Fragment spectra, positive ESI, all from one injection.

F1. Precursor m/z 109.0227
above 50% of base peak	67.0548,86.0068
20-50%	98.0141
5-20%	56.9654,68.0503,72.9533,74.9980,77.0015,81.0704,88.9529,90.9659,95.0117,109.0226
No confident match or formula. It comes off at 441 s.

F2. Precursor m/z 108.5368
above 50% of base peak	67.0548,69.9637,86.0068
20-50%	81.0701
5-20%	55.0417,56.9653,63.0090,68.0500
Unknown. It comes off at 442 s.

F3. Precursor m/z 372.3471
above 50% of base peak	88.0761 [C4H10NO+],372.3457 [precursor]
20-50%	70.0657 [C4H8N+],106.0864 [C4H12NO2+],311.2937 [C20H39O2+]
5-20%	57.0706 [C4H9+]
below 5%	71.0862 [C5H11+]
C22H46NO3+; most likely C22H45NO3 as [M+H]+. No structure assigned. Likely class: Fatty Acyls. It comes off at 443 s.
Possible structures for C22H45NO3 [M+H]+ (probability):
N,N-bis(2-hydroxyethyl)octadecanamide, CCCCCCCCCCCCCCCCCC(=O)N(CCO)CCO, p=30%
2-(2-hydroxyethylamino)ethyl octadecanoate, CCCCCCCCCCCCCCCCCC(=O)OCCNCCO, p=7%
other, p=63%

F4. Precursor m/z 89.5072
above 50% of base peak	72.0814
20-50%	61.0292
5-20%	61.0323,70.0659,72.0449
Unknown. It comes off at 443 s.

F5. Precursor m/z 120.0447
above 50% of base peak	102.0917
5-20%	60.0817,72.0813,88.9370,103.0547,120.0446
Ion formula probably C7H6NO+. It comes off at 445 s.

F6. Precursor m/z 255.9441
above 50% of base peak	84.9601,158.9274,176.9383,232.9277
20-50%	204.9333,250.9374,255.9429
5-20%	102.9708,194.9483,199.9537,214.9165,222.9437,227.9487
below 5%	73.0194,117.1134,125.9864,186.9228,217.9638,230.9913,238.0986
Likely inorganic or metal-containing ion. It comes off at 446 s.

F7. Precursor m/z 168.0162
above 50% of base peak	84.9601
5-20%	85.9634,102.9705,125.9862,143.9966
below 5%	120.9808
Likely inorganic or metal-containing ion. It comes off at 450 s.

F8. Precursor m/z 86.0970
above 50% of base peak	86.0968 [precursor]
5-20%	58.0658 [C3H8N+],69.0341,69.0704 [C5H9+]
below 5%	68.0498
C5H12N+; most likely C5H11N as [M+H]+. No structure assigned. It comes off at 450 s.
Possible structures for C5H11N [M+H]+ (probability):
Piperidine, C1CCNCC1, p=41%
3-methylbutan-1-imine, CC(C)CC=N, p=10%
2-methylbutan-1-imine, CCC(C)C=N, p=4%
other, p=45%

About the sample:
Acquired on: Q Exactive Plus
Preparation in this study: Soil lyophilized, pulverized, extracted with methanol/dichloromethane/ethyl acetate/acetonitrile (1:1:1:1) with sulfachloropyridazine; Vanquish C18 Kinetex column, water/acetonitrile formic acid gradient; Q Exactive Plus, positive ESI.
State: OK
Setting: city: Choctaw
Method: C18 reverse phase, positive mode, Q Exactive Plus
Material: backyard soil
Extract: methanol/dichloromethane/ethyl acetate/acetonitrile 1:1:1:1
Dataset: Universtiy of Oklahoma USA soils 2019
Keywords: soil, citizen science
Repository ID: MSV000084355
